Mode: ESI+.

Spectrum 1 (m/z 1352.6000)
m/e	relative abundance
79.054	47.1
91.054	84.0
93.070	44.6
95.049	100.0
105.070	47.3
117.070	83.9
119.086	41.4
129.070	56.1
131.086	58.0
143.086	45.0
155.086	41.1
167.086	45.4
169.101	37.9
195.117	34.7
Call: Fragments with one fitting formula: 169.101 C13H13+, 155.086 C12H11+, 143.086 C11H11+, 131.086 C10H11+, 129.070 C10H9+, 119.086 C9H11+, 117.070 C9H9+, 105.070 C8H9+, 93.070 C7H9+, 91.054 C7H7+, 79.054 C6H7+. Possible markers: 91.054 (benzyl or tropylium). Formula: undetermined. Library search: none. RT = 242 s

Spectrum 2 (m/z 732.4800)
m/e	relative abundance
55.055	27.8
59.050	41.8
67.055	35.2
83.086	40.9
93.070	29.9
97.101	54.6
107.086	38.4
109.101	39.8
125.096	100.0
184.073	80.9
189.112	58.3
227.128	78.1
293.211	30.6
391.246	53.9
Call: Fragments with one fitting formula: 109.101 C8H13+, 107.086 C8H11+, 97.101 C7H13+, 93.070 C7H9+, 83.086 C6H11+, 67.055 C5H7+, 59.050 C3H7O+, 55.055 C4H7+. Ranked ion formulas (unconfirmed): C38H71NO10P+ 0.35. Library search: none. RT = 242 s

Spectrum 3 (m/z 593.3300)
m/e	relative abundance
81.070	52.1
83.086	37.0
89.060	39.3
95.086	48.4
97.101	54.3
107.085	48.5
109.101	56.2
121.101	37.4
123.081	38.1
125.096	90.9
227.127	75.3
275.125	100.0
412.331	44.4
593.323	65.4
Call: Fragments with one fitting formula: 109.101 C8H13+, 107.085 C8H11+, 97.101 C7H13+, 95.086 C7H11+, 89.060 C4H9O2+, 83.086 C6H11+, 81.070 C6H9+. Possible markers: 89.060 (polyethylene glycol unit). Ranked ion formulas (unconfirmed): C30H50NaO10+ 0.13. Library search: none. RT = 242 s

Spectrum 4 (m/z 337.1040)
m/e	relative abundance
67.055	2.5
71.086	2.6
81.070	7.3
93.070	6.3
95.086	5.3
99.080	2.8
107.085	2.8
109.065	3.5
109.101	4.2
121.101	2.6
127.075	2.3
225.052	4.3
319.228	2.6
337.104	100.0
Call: Ion C18H18NaO5+, likely [M+Na]+ of C18H18O5; structure open. A better scan would help confirm this. Confidence 0.83. RT = 242 s.
Fragment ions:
337.104 precursor
225.052 C12H10NaO3+
127.075 C7H11O2+
109.101 C8H13+
109.065 C7H9O+
107.085 C8H11+
99.080 C6H11O+
95.086 C7H11+
93.070 C7H9+
81.070 C6H9+
71.086 C5H11+
67.055 C5H7+

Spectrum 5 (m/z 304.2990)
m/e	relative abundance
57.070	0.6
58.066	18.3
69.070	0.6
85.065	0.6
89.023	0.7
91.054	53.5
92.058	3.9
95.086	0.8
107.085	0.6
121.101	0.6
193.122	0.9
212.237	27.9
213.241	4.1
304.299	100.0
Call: Tentatively Benzododecinium, CCCCCCCCCCCC[N+](C)(C)Cc1ccccc1 or a related isomer (C21H38N, [M]+). Class: Benzene and substituted derivatives. Confidence 0.54. RT = 242 s.
Fragment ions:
304.299 precursor
212.237 C14H30N+ loss of C7H8
91.054 C7H7+
58.066 C3H8N+
Structure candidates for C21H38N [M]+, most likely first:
Benzododecinium, CCCCCCCCCCCC[N+](C)(C)Cc1ccccc1 54%
other 46%

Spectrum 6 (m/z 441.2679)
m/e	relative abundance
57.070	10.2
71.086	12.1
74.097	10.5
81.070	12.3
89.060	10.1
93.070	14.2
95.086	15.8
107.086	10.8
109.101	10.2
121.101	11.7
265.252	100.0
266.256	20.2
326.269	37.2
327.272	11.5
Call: Fragments with one fitting formula: 109.101 C8H13+, 107.086 C8H11+, 95.086 C7H11+, 93.070 C7H9+, 89.060 C4H9O2+, 81.070 C6H9+, 74.097 C4H12N+, 71.086 C5H11+, 57.070 C4H9+. Formula: undetermined. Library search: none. RT = 243 s

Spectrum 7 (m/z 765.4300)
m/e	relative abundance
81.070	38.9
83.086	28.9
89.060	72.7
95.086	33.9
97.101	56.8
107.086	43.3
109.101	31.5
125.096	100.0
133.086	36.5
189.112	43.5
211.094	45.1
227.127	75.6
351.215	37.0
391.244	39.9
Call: Fragments with one fitting formula: 109.101 C8H13+, 107.086 C8H11+, 97.101 C7H13+, 95.086 C7H11+, 89.060 C4H9O2+, 83.086 C6H11+, 81.070 C6H9+. Possible markers: 89.060 (polyethylene glycol unit). Formula: undetermined. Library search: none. RT = 243 s

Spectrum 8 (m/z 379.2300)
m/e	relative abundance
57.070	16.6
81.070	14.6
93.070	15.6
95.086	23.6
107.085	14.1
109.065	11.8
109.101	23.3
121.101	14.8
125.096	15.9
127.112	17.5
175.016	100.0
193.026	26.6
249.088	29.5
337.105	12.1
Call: Fragments with one fitting formula: 109.101 C8H13+, 107.085 C8H11+, 95.086 C7H11+, 93.070 C7H9+, 81.070 C6H9+, 57.070 C4H9+. Formula: undetermined. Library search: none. RT = 243 s

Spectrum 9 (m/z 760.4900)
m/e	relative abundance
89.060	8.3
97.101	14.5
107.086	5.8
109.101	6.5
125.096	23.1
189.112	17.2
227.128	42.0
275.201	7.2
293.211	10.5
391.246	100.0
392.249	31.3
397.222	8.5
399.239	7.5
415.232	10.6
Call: Fragments with one fitting formula: 109.101 C8H13+, 107.086 C8H11+, 97.101 C7H13+, 89.060 C4H9O2+. Formula: undetermined. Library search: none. RT = 244 s

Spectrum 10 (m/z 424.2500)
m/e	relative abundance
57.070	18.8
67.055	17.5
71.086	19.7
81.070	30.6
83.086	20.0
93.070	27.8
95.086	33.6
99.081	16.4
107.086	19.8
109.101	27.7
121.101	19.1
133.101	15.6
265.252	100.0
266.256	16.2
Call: Fragments with one fitting formula: 133.101 C10H13+, 109.101 C8H13+, 107.086 C8H11+, 95.086 C7H11+, 93.070 C7H9+, 83.086 C6H11+, 81.070 C6H9+, 71.086 C5H11+, 67.055 C5H7+, 57.070 C4H9+. Ranked ion formulas (unconfirmed): C23H38NO4S+ 0.42. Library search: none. RT = 244 s

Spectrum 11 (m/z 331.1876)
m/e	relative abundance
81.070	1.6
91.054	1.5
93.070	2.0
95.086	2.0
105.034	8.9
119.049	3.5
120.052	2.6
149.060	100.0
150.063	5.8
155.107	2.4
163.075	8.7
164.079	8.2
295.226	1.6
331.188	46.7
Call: Tentatively 2-(2-heptoxyethoxy)ethyl benzoate, CCCCCCCOCCOCCOC(=O)c1ccccc1 (C18H28O4, [M+Na]+). Confidence 0.57. RT = 244 s.
Fragment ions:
331.188 precursor
163.075 C10H11O2+
149.060 C9H9O2+
105.034 C7H5O+
Structure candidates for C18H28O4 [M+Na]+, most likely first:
2-(2-heptoxyethoxy)ethyl benzoate, CCCCCCCOCCOCCOC(=O)c1ccccc1 57%
other 43%

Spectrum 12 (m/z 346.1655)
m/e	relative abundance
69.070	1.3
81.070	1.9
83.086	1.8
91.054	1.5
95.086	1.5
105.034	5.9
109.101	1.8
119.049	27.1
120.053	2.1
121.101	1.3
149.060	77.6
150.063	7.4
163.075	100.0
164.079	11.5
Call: Tentatively 2-(2-benzoyloxyethoxy)ethyl 4-methylbenzoate, Cc1ccc(C(=O)OCCOCCOC(=O)c2ccccc2)cc1 or a related isomer (C19H20O5, [M+NH4]+). Class: Benzene and substituted derivatives. Confidence 0.51. RT = 244 s.
Fragment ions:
163.075 C10H11O2+
149.060 C9H9O2+
119.049 C8H7O+
105.034 C7H5O+
Structure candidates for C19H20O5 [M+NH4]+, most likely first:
2-(2-benzoyloxyethoxy)ethyl 4-methylbenzoate, Cc1ccc(C(=O)OCCOCCOC(=O)c2ccccc2)cc1 39%
Cc1cccc(C(=O)OCCOCCOC(=O)c2ccccc2)c1 (in silico) 4%
other 57%

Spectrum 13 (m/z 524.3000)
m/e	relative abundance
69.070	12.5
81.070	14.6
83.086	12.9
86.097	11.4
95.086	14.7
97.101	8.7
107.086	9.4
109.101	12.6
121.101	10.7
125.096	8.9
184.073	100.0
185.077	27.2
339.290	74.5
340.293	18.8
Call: Ion C24H47NO9P+, likely [M+H]+ of C24H46NO9P; structure open. Class: Glycerophospholipids. Confidence 0.89. RT = 245 s.
Fragment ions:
339.290 C21H39O3+
184.073 C5H15NO4P+
125.096 C8H13O+
109.101 C8H13+
107.086 C8H11+
97.101 C7H13+
95.086 C7H11+
86.097 C5H12N+
83.086 C6H11+
81.070 C6H9+
69.070 C5H9+

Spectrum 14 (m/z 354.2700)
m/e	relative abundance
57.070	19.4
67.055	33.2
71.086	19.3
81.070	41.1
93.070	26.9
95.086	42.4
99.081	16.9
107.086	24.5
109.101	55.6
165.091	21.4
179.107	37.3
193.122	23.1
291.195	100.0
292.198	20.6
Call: Tentative composition C21H37O4+. What was isolated is the M+1 isotope of that ion. Confidence 0.86. RT = 246 s

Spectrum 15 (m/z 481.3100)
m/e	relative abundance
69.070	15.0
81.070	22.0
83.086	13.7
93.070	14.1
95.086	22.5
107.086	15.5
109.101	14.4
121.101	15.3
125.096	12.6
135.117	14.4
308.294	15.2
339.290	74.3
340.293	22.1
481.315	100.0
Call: Probably LPE 18:1, C23H46NO7P, as [M+H]+. What was isolated is the M+1 isotope of that ion. Confidence 0.76. RT = 246 s

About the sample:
Sample origin: Homo sapiens
Instrument: Q Exactive
Time: day 7
Material: oral cavity swab
Method: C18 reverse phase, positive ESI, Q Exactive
Extract: ethanol-water (9:1)
Repository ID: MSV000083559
